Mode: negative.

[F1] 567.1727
327.0877   100.0 = C18H15O6-
315.0877   64.3 = C17H15O6-
297.0408   40.1 = C16H9O6-
312.0642   36.3 = C17H12O6-•
241.0507   36.0 = C14H9O4-
345.0984   22.1 = C18H17O7-
253.0508   20.8 = C15H9O4-
256.0743   15.2 = C15H12O4-•
300.0638   14.7 = C16H12O6-•
59.0139   14.3 = C2H3O2-
225.0561   12.8 = C14H9O3-
269.0461   12.1 = C15H9O5-
296.0690   12.1 = C17H12O5-•
507.1508   11.2 = C24H27O12- loss of C2H4O2
213.0560   9.8 = C13H9O3-
311.0572   7.7 = C17H11O6-
71.0139   6.3 = C3H3O2-
268.0747   5.8
281.0454   5.8 = C16H9O5-
197.0611   5.7 = C13H9O2-
224.0482   5.2
85.0297   4.8 = C4H5O2-
101.0241   4.5 = C4H5O3-
237.0558   4.5 = C15H9O3-
284.0683   4.5
283.0616   4.3 = C16H11O5-
369.0972   4.2 = C20H17O7- loss of C6H14O7
121.0292   4.1 = C7H5O2-
Result: Ion formula probably C26H31O14-. Collision energy 27.5.

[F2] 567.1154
151.0402   100.0 = C8H7O3-
137.0245   47.4 = C7H5O3-
391.1191   42.1 = C23H19O6- loss of C5H4O7
435.1089   32.2 = C24H19O8- loss of C4H4O5
257.0823   29.3 = C15H13O4-
119.0502   25.7 = C8H7O-
177.0195   22.0 = C9H5O4-
87.0087   14.5 = C3H3O3-
255.0668   14.4 = C15H11O4-
107.0504   14.1 = C7H7O-
125.0246   13.3 = C6H5O3-
59.0138   12.2 = C2H3O2-
109.0297   12.2 = C6H5O2-
187.0769   12.0 = C12H11O2-
285.0771   12.0 = C16H13O5-
129.0193   10.3 = C5H5O4-
93.0344   9.4 = C6H5O-
164.0114   9.4
161.0248   8.2 = C9H5O3-
267.0663   8.0 = C16H11O4-
134.0377   6.9
173.0609   6.7 = C11H9O2-
215.0714   6.6 = C13H11O3-
85.0296   6.2 = C4H5O2-
101.0246   5.6 = C4H5O3-
133.0297   5.4 = C8H5O2-
187.0397   4.7 = C11H7O3-
83.0139   4.4 = C4H3O2-
Result: Ion formula probably C28H23O13-. Collision energy 27.5.

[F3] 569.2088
279.1086   100.0 = C11H19O8-
59.0138   91.6 = C2H3O2-
96.9600   46.6
89.0244   38.9 = C3H5O3-
71.0138   36.3 = C3H3O2-
101.0245   29.8 = C4H5O3-
113.0246   19.2 = C5H5O3-
119.0349   18.9 = C4H7O4-
99.0090   16.0 = C4H3O3-
85.0297   10.1 = C4H5O2-
95.0137   5.5 = C5H3O2-
55.0190   4.4 = C3H3O-
57.0346   3.9
83.0139   3.9
115.0403   3.8
129.0192   3.6
99.0452   3.3
86.0008   3.2
344.9183   3.1
298.2701   2.8
300.8904   2.6
161.1017   2.5
63.9912   2.1
Result: Ion formula probably C23H37O16-. Collision energy 27.5.
Structure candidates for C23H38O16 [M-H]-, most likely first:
- O=C(CC1OC(CO)C(OC2OC(CO)C(OC3OC(CO)C(O)C(O)C3O)C(O)C2O)C(O)C1O)C1CC1: 11%
- other: 89%

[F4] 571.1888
295.1039   100.0 = C11H19O9-
59.0139   87.1 = C2H3O2-
89.0246   35.9 = C3H5O3-
71.0139   35.8 = C3H3O2-
101.0246   28.3 = C4H5O3-
99.0452   24.1 = C5H7O2-
85.0296   20.5 = C4H5O2-
163.0402   17.6 = C9H7O3-
113.0247   17.0 = C5H5O3-
129.0195   16.7 = C5H5O4-
291.0730   14.8 = C11H15O9-
119.0503   13.7 = C8H7O-
119.0352   13.1 = C4H7O4-
57.0346   12.3 = C3H5O-
151.0614   10.5 = C5H11O5-
111.0089   9.0 = C5H3O3-
161.0456   8.6 = C6H9O5-
125.0243   5.9 = C6H5O3-
87.0091   5.7 = C3H3O3-
127.0402   4.5 = C6H7O3-
115.0403   4.2 = C5H7O3-
83.0141   2.7
279.1080   2.6
73.0298   2.3
95.0141   2.3
179.0558   2.3
81.0348   2.2
Result: Ion formula probably C22H35O17-. Collision energy 27.5.

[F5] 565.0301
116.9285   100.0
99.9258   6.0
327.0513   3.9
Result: Reads as inorganic or metal-containing ion. Collision energy 27.5.

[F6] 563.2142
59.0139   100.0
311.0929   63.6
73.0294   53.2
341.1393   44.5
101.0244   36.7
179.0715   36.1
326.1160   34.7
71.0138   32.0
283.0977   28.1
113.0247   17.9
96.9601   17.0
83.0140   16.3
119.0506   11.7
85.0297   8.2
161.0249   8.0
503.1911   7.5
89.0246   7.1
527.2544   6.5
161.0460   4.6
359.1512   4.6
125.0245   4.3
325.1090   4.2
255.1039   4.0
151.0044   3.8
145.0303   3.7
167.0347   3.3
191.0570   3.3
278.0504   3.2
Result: Tentative formulas, best first: C28H35O12- (score 0.79, explains 93%). Top candidate: [M-H]- of C28H36O12. Assuming C28H35O12-: fragment formulas: 503.1911 C26H31O10-, 359.1512 C20H23O6-, 341.1393 C20H21O5-, 325.1090 C19H17O5-, 311.0929 C18H15O5-, 283.0977 C17H15O4-, 179.0715 C10H11O3-, 161.0460 C6H9O5-, 161.0249 C9H5O3-, 125.0245 C6H5O3-, 119.0506 C8H7O-, 113.0247 C5H5O3-, 101.0244 C4H5O3-, 89.0246 C3H5O3-, 85.0297 C4H5O2-, 83.0140 C4H3O2-, 73.0294 C3H5O2-, 71.0138 C3H3O2-, 59.0139 C2H3O2-. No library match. Collision energy 27.5.

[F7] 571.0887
135.0453   100.0 = C8H7O2-
269.0094   77.6
571.0894   69.8 = precursor
405.0623   66.3 = C22H13O8- loss of C8H6O4
243.0301   44.5 = C13H7O5-
283.0252   26.8
165.0193   26.2 = C8H5O4-
151.0037   18.2
213.0196   14.1
175.0400   13.7 = C10H7O3-
109.0296   10.6 = C6H5O2-
161.0245   10.3 = C9H5O3-
215.0356   10.2 = C12H7O4-
199.0404   9.9 = C12H7O3-
409.0570   9.7 = C21H13O9- loss of C9H6O3
201.0197   8.9
435.0371   8.9
241.0145   8.5
187.0402   8.2 = C11H7O3-
239.0351   8.0
59.0138   7.9 = C2H3O2-
171.0447   7.7 = C11H7O2-
65.0033   7.6 = C4HO-
159.0452   7.0 = C10H7O2-
173.0247   6.9
325.0362   6.6 = C17H9O7-
107.0142   6.5
125.0242   6.4 = C6H5O3-
Result: C30H19O12-; most likely C30H20O12 as [M-H]-. No structure assigned. Collision energy 27.5.
Structure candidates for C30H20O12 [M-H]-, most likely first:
- O=C1CC(c2cc(O)ccc2O)Oc2cc(O)c(-c3c(O)ccc(O)c3-c3cc(=O)c4c(O)cc(O)cc4o3)c(O)c21: 7%
- O=C1CC(c2ccc(O)c(O)c2)Oc2c1c(O)cc(O)c2-c1c(-c2cc(=O)c3c(O)cc(O)cc3o2)ccc(O)c1O: 6%
- O=C1CC(c2ccc(O)c(O)c2)Oc2c1c(O)cc(O)c2-c1cc(-c2cc(=O)c3c(O)cc(O)cc3o2)cc(O)c1O: 5%
- O=C1CC(c2ccc(O)c(O)c2)Oc2c1c(O)cc(O)c2-c1cc(O)ccc1-c1oc2cc(O)cc(O)c2c(=O)c1O: 5%
- O=C1CC(c2ccc(O)c(O)c2)Oc2cc(O)c(-c3cc(O)c(O)cc3-c3cc(=O)c4c(O)cc(O)cc4o3)c(O)c21: 4%
- other: 73%

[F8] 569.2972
333.2076   100.0 = C20H29O4-
59.0138   34.7 = C2H3O2-
253.0934   23.2 = C9H17O8-
315.1980   13.0
161.0248   7.1 = C9H5O3-
89.0244   6.8 = C3H5O3-
78.9590   6.7
141.0919   5.7 = C8H13O2-
101.0243   5.6 = C4H5O3-
125.0245   5.6 = C6H5O3-
151.0402   5.6 = C8H7O3-
289.0712   5.5 = C15H13O6-
569.2930   5.4 = precursor
71.0138   5.2 = C3H3O2-
408.8159   3.9
137.0236   3.8
73.0296   3.7
123.0448   3.2
106.9871   2.9
85.0296   2.7
Result: Ion formula probably C29H45O11-. Collision energy 27.5.

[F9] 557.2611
513.2709   100.0 = C26H41O10- loss of CO2
59.0138   96.5 = C2H3O2-
291.1964   84.6 = C18H27O3-
125.0244   61.4 = C6H5O3-
167.0352   60.4 = C8H7O4-
71.0139   44.4 = C3H3O2-
119.0502   43.2 = C8H7O-
123.0454   34.7 = C7H7O2-
267.0298   21.4
151.0031   18.2
83.0139   18.0 = C4H3O2-
471.2596   17.9 = C24H39O9- loss of C3H2O3
73.0296   17.3 = C3H5O2-
311.0192   16.5
269.0106   15.0
389.0656   14.3
78.9590   13.7
133.0291   11.7 = C8H5O2-
187.0966   11.6
144.8974   10.2
101.0246   9.3 = C4H5O3-
157.0864   9.1 = C8H13O3-
351.6503   8.7
73.8946   8.1
Result: Ion formula probably C27H41O12-. Collision energy 27.5.

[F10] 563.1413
315.0879   100.0 = C17H15O6-
191.0563   51.3 = C7H11O6-
371.1505   39.0 = C21H23O6- loss of C5H4O8
297.0773   34.7 = C17H13O5-
134.0374   22.0 = C8H6O2-•
165.0194   21.8 = C8H5O4-
300.0641   19.9 = C16H12O6-•
282.0535   18.2 = C16H10O5-•
283.1342   14.9 = C18H19O3-
210.0173   13.0 = C9H6O6-•
227.0353   11.8 = C13H7O4-
178.0273   11.3 = C9H6O4-•
299.0573   11.0 = C16H11O6-
135.0454   10.4 = C8H7O2-
285.0405   10.2 = C15H9O6-
85.0294   8.9 = C4H5O2-
121.0294   6.4 = C7H5O2-
228.0434   5.6
309.1506   5.2 = C20H21O3-
239.0356   5.1
179.0348   4.8 = C9H7O4-
199.0407   4.2 = C12H7O3-
267.0311   4.0
65.0033   3.6
172.0536   3.6
95.0139   3.5
254.0591   3.5
353.1409   3.4
Result: C26H27O14-; most likely C26H28O14 as [M-H]-. No structure assigned. Collision energy 27.5.

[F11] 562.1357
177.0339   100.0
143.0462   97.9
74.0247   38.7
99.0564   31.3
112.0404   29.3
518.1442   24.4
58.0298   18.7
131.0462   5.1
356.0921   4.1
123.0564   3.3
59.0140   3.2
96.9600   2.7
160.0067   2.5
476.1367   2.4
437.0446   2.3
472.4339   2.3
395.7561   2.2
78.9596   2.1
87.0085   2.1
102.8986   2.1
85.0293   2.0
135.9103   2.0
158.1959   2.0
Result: Low-mass fragments fit 143.0462 C5H7N2O3-, 112.0404 C5H6NO2-, 99.0564 C4H7N2O-, 74.0247 C2H4NO2-, 58.0298 C2H4NO-. No formula scored well. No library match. Collision energy 27.5.

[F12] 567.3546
507.3335   100.0 = C29H47O7- loss of C2H4O2
111.0816   59.0 = C7H11O-
187.1341   53.5 = C10H19O3-
59.0139   36.7 = C2H3O2-
319.1924   14.7 = C19H27O4-
85.0295   14.2 = C4H5O2-
195.0512   12.2 = C6H11O7-
301.1814   8.3 = C19H25O3-
57.0346   8.1 = C3H5O-
75.0087   7.8 = C2H3O3-
129.0193   7.4 = C5H5O4-
283.1347   6.9 = C18H19O3-
99.0816   6.2 = C6H11O-
371.1499   5.8
85.0659   5.4 = C5H9O-
71.0138   5.3 = C3H3O2-
143.1079   4.7 = C8H15O2-
345.1705   4.2
134.0373   4.0
309.1497   4.0 = C20H21O3-
283.1706   3.4
301.1451   2.8
267.1385   2.7
508.3370   2.7
229.0873   2.6
273.1494   2.6
285.1497   2.6
327.1611   2.5
Result: Ion formula probably C31H51O9-. Collision energy 27.5.

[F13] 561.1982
151.0401   100.0 = C8H7O3-
136.0166   81.9 = C7H4O3-•
357.1348   66.3 = C20H21O6-
121.0294   8.0 = C7H5O2-
59.0139   5.3 = C2H3O2-
342.1119   5.3
88.9880   5.1 = C2HO4-
122.0372   3.8
137.0251   3.5
73.0294   3.2
Result: C28H33O12-; most likely C28H34O12 as [M-H]-. No structure assigned. Collision energy 27.5.
Structure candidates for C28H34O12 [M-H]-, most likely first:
- COc1cc(C2OCC3C(c4ccc(OC5OC(COC(C)=O)C(O)C(O)C5O)c(OC)c4)OCC23)ccc1O (in silico): 7%
- COc1cc(C2OCC3C(c4ccc(OC5OC(CO)C(O)C(O)C5OC(C)=O)c(OC)c4)OCC23)ccc1O (in silico): 3%
- other: 90%

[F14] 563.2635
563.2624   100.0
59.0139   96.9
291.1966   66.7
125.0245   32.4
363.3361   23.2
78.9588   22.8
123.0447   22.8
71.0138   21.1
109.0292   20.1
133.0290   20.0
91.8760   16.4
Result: Low-mass fragments fit 125.0245 C6H5O3-, 123.0447 C7H7O2-, 109.0292 C6H5O2-, 71.0138 C3H3O2-, 59.0139 C2H3O2-. No formula scored well. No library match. Collision energy 27.5.

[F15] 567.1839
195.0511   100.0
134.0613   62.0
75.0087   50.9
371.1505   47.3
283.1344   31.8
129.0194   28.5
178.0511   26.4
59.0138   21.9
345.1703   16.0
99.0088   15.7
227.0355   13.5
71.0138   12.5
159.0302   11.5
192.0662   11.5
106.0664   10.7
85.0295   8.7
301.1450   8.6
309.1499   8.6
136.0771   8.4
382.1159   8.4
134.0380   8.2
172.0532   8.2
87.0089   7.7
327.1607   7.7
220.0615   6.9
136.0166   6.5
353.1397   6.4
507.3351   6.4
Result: Low-mass fragments fit 159.0302 C6H7O5-, 136.0771 C8H10NO-, 129.0194 C5H5O4-, 106.0664 C7H8N-, 99.0088 C4H3O3-, 87.0089 C3H3O3-, 85.0295 C4H5O2-, 75.0087 C2H3O3-, 71.0138 C3H3O2-, 59.0138 C2H3O2-. Tentative formulas, best first: C25H31N2O13- (score 0.37, explains 100%). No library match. Collision energy 27.5.

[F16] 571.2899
373.2603   100.0 = C20H37O6- loss of C6H11ClO5
571.2881   14.2 = precursor
59.0138   11.0 = C2H3O2-
257.1773   10.9
161.0242   5.2 = C9H5O3-
71.0139   3.4
96.9602   3.3
135.0452   3.1
227.1657   2.7
73.0293   2.5
133.0294   2.2
85.0295   2.1
88.9881   2.1
179.0347   2.0
Result: Ion formula probably C26H48ClO11-. Collision energy 27.5.

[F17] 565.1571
175.0037   100.0
329.0671   48.4 = C17H13O7-
190.0274   27.8 = C10H6O4-•
140.0116   17.3 = C6H4O4-•
135.0452   12.4 = C8H7O2-
147.0089   12.0
529.1143   9.4
314.0431   7.2
139.0039   6.1
59.0139   5.2 = C2H3O2-
533.1691   5.2
257.0825   4.9 = C15H13O4-
255.0299   4.8
229.0866   4.3 = C14H13O3-
227.0349   4.1 = C13H7O4-
160.0165   3.7
271.0251   3.4
393.0620   3.4
153.0198   3.3
155.0352   3.2
85.0294   3.0
161.0245   3.0
113.0245   2.5
269.0097   2.5
176.0106   2.4
195.0506   2.4
419.1363   2.4
191.0561   2.3
Result: Ion formula probably C26H29O14-. Collision energy 27.5.

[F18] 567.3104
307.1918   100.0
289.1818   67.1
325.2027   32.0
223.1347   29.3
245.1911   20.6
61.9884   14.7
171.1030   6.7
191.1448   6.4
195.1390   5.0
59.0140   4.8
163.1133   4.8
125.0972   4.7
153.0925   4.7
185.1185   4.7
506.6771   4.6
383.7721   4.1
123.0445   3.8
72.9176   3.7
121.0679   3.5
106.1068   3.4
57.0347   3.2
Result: Low-mass fragments fit 171.1030 C9H15O3-. Tentative formulas, best first: C37H43O5- (score 0.32, explains 77%). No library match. Collision energy 27.5.

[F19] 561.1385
165.0558   100.0 = C9H9O3-
167.0350   97.8 = C8H7O4-
150.0324   79.6 = C8H6O3-•
363.1089   62.8 = C18H19O8- loss of C6H11ClO5
152.0116   49.1 = C7H4O4-•
195.0664   45.6 = C10H11O4-
93.0346   40.1 = C6H5O-
137.0245   35.3 = C7H5O3-
108.0218   20.2 = C6H4O2-•
123.0453   19.9 = C7H7O2-
149.0245   18.4 = C8H5O3-
313.0934   17.9 = C14H17O8-
179.0351   13.1 = C9H7O4-
96.9602   11.3
59.0139   10.6 = C2H3O2-
98.9561   7.9
161.0242   7.8 = C9H5O3-
116.9286   7.7
136.0169   7.6
122.0373   7.5
180.0428   5.7
71.0141   5.4 = C3H3O2-
164.0476   4.8
135.0452   4.7 = C8H7O2-
209.0460   4.6 = C10H9O5-
121.0296   4.1 = C7H5O2-
151.0397   4.1 = C8H7O3-
109.0297   3.8
Result: Ion formula probably C24H30ClO13-. Collision energy 27.5.

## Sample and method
Species named by the depositors: Alsophila spinulosa
Instrument: Q Exactive
Study: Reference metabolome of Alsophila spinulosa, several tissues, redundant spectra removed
